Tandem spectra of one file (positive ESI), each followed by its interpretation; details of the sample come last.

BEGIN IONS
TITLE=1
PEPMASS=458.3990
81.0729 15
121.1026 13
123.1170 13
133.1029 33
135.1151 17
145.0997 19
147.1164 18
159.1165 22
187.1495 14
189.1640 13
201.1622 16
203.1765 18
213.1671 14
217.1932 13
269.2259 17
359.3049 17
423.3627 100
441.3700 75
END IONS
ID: Neutral losses: H2O + NH3 to 423.3627. Low-mass fragments fit 159.1165 C12H15+, 147.1164 C11H15+, 123.1170 C9H15+. Observed at 5.3 min.

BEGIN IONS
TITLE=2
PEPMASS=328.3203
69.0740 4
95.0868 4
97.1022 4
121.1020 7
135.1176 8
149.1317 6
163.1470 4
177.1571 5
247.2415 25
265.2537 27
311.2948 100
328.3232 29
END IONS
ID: Likely the lipid FA 18:1 ethyl ester (C20H38O2, [M+NH4]+). Estimated probability 0.71. Observed at 5.4 min.
Peak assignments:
  121.1020 C9H13+
  135.1176 C10H15+ loss of C10H27NO2
  149.1317 C11H17+ loss of C9H25NO2
  247.2415 C18H31+ loss of C2H11NO2
  265.2537 C18H33O+ loss of C2H9NO
  311.2948 C20H39O2+ loss of NH3
  328.3232 precursor

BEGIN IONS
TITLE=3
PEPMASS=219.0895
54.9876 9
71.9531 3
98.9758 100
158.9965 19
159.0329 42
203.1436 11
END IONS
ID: Reads as metal adduct ion. Estimated probability 0.71. Observed at 5.2 min.

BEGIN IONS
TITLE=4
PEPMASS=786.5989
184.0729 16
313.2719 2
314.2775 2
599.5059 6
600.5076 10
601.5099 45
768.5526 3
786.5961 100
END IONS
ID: Best ion formula, uncertain: C44H85NO8P+. Estimated probability 0.65. Observed at 5.2 min.
Peak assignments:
  184.0729 C5H15NO4P+
  601.5099 C38H67NO4+•
  786.5961 precursor

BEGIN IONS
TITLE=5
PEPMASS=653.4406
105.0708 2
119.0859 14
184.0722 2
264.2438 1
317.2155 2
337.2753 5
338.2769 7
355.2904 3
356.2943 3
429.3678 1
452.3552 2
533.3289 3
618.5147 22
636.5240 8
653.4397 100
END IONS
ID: Best ion formula, uncertain: C40H61O7+. This ion alone may not settle the call. Observed at 5.4 min.

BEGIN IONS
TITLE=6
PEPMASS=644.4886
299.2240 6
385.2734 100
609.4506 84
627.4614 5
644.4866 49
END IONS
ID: Formula candidates: C39H66NO6+, score 0.88. If C39H66NO6+: fragments: 627.4614 C39H63O6+, 609.4506 C39H61O5+, 385.2734 C25H37O3+. Neutral losses: H2O + NH3 to 609.4506. Observed at 5.8 min.

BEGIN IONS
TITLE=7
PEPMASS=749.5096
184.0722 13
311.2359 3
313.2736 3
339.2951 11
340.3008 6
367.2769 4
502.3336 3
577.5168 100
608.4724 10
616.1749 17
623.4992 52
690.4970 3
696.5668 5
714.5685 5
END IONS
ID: Likely formula C43H73O8P ([M+H]+, ion C43H74O8P+). Estimated probability 0.73. Observed at 5.7 min.
Ranked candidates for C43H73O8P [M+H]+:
  0.22 CCC=CCC=CCC=CCC=CCC=CCCCC(=O)OC(COC(=O)CCCCCCCC=CCCCCCCCC)COP(=O)(O)OCC
  0.11 CCC=CCC=CCC=CCC=CCCCCCCC(=O)OC(COC(=O)CCCCCCCC=CCC=CCCCCC)COP(=O)(O)OCC
  0.05 CCC=CCC=CCC=CCCCCCCCCCC(=O)OC(COC(=O)CCCCCCCC=CCC=CCC=CCC)COP(=O)(O)OCC
  0.05 CCC=CCC=CCC=CCCCCCC(=O)OCC(COP(=O)(O)OCC)OC(=O)CCCCCCCCC=CCC=CCC=CCCCCC
  0.04 CCC=CCC=CCC=CCC=CCCCCCCCCC(=O)OC(COC(=O)CCCCCCCC=CCC=CCCC)COP(=O)(O)OCC
  0.53 other
Peak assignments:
  184.0722 C9H12O4+•
  577.5168 C37H69O4+ loss of C6H5O4P

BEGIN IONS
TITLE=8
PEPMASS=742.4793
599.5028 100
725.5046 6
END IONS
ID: Best ion formula, uncertain: C43H69NO7P+. This ion alone may not settle the call. Estimated probability 0.68. Observed at 5.4 min.
Peak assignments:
  599.5028 C39H67O4+ loss of C4H2NO3P

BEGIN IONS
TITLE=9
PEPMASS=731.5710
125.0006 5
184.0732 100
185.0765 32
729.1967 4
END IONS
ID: Formula candidates: C40H80N2O7P+, score 0.16. Observed at 5.8 min.

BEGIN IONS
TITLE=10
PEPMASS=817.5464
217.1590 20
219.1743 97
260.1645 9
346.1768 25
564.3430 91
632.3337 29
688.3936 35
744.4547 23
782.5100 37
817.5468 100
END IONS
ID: Likely formula C48H69N3O7 ([M+NH4]+, ion C48H73N4O7+). Estimated probability 0.74. Observed at 5.2 min.
Ranked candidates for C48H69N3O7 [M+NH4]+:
  0.12 CC(C)(C)c1cc(Cn2c(=O)n(Cc3cc(C(C)(C)C)c(O)c(C(C)(C)C)c3)c(=O)n(C(O)c3cc(C(C)(C)C)c(O)c(C(C)(C)C)c3)c2=O)cc(C(C)(C)C)c1O (in silico)
  0.04 CC(C)(C)c1cc(Cn2c(=O)n(Cc3cc(C(C)(C)C)c(O)c(C(C)(C)C)c3)c(=O)n(Cc3cc(C(C)(C)C)c(O)c(C(C)(C)CO)c3)c2=O)cc(C(C)(C)C)c1O (in silico)
  0.84 other
Peak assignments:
  217.1590 C15H21O+
  219.1743 C15H23O+
  260.1645 C16H22NO2+
  346.1768 C18H24N3O4+
  564.3430 C33H46N3O5+
  632.3337 C36H46N3O7+ loss of C12H27N
  688.3936 C40H54N3O7+ loss of C8H19N
  744.4547 C44H62N3O7+ loss of C4H11N
  782.5100 C48H68N3O6+ loss of H2O + NH3
  817.5468 precursor

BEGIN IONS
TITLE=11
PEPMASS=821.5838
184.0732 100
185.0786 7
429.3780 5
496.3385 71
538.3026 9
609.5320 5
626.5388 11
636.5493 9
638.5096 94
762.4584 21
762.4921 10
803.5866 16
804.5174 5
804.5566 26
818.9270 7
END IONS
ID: A weak lead: PC 38:7, C46H78NO8P, [M+NH4]+. This ion alone may not settle the call. Estimated probability 0.64. Observed at 5.6 min.
Peak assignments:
  184.0732 C5H15NO4P+
  496.3385 C24H51NO7P+
  636.5493 C39H75NO3P+ loss of C7H7NO5
  804.5566 C46H79NO8P+ loss of NH3

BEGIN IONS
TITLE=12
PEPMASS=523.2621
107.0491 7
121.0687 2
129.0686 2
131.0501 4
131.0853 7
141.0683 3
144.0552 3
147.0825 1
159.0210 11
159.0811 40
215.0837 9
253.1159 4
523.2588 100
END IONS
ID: Low-mass fragments fit 144.0552 C8H6N3+, 131.0853 C10H11+. Observed at 5.3 min.

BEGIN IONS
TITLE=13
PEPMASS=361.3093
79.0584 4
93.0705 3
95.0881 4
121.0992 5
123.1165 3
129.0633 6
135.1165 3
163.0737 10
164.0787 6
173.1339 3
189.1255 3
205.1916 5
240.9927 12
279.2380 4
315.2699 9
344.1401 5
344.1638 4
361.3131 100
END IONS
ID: Low-mass fragments fit 135.1165 C10H15+, 123.1165 C9H15+, 93.0705 C7H9+. Observed at 5.2 min.

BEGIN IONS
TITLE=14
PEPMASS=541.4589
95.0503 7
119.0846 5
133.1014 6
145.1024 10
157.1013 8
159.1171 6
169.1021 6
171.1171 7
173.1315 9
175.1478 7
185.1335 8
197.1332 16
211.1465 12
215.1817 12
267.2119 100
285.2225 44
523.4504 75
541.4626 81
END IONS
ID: Best ion formula, uncertain: C36H61O3+. Estimated probability 0.54. Observed at 5.4 min.
Peak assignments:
  119.0846 C9H11+
  133.1014 C10H13+
  157.1013 C12H13+
  159.1171 C12H15+
  169.1021 C13H13+
  171.1171 C13H15+
  175.1478 C13H19+
  185.1335 C14H17+
  197.1332 C15H17+
  267.2119 C20H27+
  285.2225 C20H29O+
  523.4504 C36H59O2+ loss of H2O
  541.4626 precursor

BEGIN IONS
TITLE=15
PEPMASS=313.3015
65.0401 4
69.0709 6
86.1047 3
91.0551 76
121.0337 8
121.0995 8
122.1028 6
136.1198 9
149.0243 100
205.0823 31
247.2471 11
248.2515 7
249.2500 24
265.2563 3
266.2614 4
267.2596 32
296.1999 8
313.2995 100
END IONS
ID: Neutral losses: C2H6O to 267.2596. Low-mass fragments fit 91.0551 C7H7+. Observed at 5.3 min.

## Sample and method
Organism or sample type: Mus musculus
Genotype: Bmal1 knockdown (shBmal1 adenovirus)
Treatment: 5% ethanol diet, 10 days
Material: liver tissue (pooled)
Method: positive mode
Data set: Metabolomics Workbench ST000674 - GNPS - Bmal1-ethanol based diet and liver injury
Repository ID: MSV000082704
